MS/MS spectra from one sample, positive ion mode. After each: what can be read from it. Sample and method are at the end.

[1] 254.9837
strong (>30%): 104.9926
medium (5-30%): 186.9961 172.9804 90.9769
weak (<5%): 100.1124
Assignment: Likely salt cluster ion: C5H7O6Na4+. RT 33.8 min.

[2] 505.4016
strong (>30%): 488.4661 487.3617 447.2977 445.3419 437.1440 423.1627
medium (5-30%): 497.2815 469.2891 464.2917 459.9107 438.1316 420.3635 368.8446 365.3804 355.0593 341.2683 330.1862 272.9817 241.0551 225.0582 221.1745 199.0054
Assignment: Best ion formula, uncertain: C30H53N2O4+. A better scan would help confirm this. Much of the strong signal is not assigned to this ion. RT 33.9 min.

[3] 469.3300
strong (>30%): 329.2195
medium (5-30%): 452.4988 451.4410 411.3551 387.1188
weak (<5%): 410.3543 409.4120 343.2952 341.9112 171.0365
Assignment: Best ion formula, uncertain: C28H46NaO4+. A better scan would help confirm this. Much of the strong signal is not assigned to this ion. RT 33.9 min.

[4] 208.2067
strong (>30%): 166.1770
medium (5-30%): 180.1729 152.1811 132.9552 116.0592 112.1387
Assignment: Best ion formula, uncertain: C14H26N+. Much of the strong signal is not assigned to this ion. RT 33.8 min.

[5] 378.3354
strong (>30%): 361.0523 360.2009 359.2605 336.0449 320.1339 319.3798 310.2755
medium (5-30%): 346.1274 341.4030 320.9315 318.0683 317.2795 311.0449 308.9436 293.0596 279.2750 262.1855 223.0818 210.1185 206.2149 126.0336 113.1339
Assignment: Ion formula C22H45NNaO2+; adduct and structure open. Another ion of the same compound would help confirm this. Much of the strong signal is not assigned to this ion. RT 33.7 min.

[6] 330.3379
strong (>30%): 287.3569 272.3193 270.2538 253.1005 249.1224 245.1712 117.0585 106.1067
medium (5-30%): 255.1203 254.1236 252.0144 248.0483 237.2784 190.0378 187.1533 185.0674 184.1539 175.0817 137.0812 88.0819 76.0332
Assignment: Best ion formula, uncertain: C20H44NO2+. Much of the strong signal is not assigned to this ion. RT 34.0 min.

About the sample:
Organism or sample type: Homo sapiens
Acquired on: LTQ Orbitrap Velos
Material: cells
Strain: HEK293T
Treatment: viral protein S plasmid
Time: 48 h
Project: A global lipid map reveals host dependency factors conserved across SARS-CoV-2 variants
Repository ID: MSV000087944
